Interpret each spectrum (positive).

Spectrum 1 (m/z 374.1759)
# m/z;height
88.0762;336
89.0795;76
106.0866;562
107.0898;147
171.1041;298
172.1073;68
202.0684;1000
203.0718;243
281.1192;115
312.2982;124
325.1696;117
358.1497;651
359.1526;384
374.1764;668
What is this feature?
Best ion formula, uncertain: C24H25N2S+. What was isolated is the M+1 isotope of that ion. It comes off at 2548 s.

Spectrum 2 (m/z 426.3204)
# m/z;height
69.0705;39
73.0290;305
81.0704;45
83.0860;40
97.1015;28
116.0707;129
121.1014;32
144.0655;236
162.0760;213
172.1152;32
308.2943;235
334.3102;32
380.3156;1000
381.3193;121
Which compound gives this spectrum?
C24H44NO5+; most likely C24H43NO5 as [M+H]+. No structure assigned. It comes off at 2552 s.

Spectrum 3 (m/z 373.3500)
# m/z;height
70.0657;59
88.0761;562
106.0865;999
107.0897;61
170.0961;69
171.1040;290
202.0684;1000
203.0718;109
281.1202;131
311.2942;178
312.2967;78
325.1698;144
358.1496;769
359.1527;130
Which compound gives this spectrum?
The ion is C22H46NO3+. What was isolated is the M+1 isotope of that ion. It comes off at 2564 s.

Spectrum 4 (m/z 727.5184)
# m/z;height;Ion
57.0706;230;C4H9+
69.0705;28;
71.0862;212;C5H11+
73.0290;1000;C3H5O2+
73.0654;74;C4H9O+
83.0860;26;
85.1017;153;C6H13+
87.0445;49;C4H7O2+
88.0763;21;
89.0601;429;C4H9O2+
97.1017;23;
106.0865;37;
117.0912;52;C6H13O2+
133.0860;87;C6H13O3+
What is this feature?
Best ion formula, uncertain: C37H75O13+. It comes off at 2567 s.

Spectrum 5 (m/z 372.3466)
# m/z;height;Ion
70.0657;63;C4H8N+
88.0761;549;C4H10NO+
106.0865;1000;C4H12NO2+
170.0963;24;
171.1040;131;
202.0683;448;
281.1197;55;
295.1356;39;
310.1465;25;
311.2939;206;
325.1698;71;
354.3367;36;
358.1495;386;
372.3471;60;C22H46NO3+ precursor
Best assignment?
Tentatively N,N-bis(2-hydroxyethyl)octadecanamide, CCCCCCCCCCCCCCCCCC(=O)N(CCO)CCO or a related isomer (C22H45NO3, [M+H]+). Class: Fatty Acyls. It comes off at 2586 s.
Chance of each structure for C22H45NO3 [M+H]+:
- N,N-bis(2-hydroxyethyl)octadecanamide, CCCCCCCCCCCCCCCCCC(=O)N(CCO)CCO (69%)
- other (31%)

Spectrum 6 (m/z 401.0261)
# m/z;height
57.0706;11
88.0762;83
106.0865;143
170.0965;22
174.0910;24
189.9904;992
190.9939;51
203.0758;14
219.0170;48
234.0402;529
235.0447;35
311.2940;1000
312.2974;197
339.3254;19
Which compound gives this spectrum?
Small ions: 106.0865 C4H12NO2+, 88.0762 C4H10NO+. No confident formula. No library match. It comes off at 2597 s.

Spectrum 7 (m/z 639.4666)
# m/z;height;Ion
89.0602;1000;C4H9O2+
97.1016;75;C7H13+
116.0531;40;
117.0547;46;C5H9O3+
117.0912;111;C6H13O2+
133.0859;396;C6H13O3+
177.1121;84;C8H17O4+
186.0913;136;
204.0875;205;
327.1072;239;
356.1337;303;
357.1414;98;C13H25O11+
371.1571;450;C14H27O11+
435.1181;42;
Annotation?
C33H67O11+; most likely C33H66O11 as [M+H]+. No structure assigned. It comes off at 2601 s.
Chance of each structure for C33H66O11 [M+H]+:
- CCCCCCCCCCCCOCCOCCOCCOCCOCCOCCOCCOCCOCCC(=O)OCC (10%)
- other (90%)

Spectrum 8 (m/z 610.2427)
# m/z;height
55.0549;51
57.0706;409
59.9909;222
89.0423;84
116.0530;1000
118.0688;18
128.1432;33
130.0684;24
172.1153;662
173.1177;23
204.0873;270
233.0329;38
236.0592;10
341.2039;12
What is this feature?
Small ions: 57.0706 C4H9+, 55.0549 C4H7+. No confident formula. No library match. It comes off at 2647 s.

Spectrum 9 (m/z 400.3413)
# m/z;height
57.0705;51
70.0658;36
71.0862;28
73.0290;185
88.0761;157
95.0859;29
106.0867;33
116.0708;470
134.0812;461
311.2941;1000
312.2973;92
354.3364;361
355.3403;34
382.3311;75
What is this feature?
The ion is C23H46NO4+. It comes off at 2700 s.

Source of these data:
Source given for the study: environmental samples
Method: carbonyl derivatization
Material: fracking fluid
Study: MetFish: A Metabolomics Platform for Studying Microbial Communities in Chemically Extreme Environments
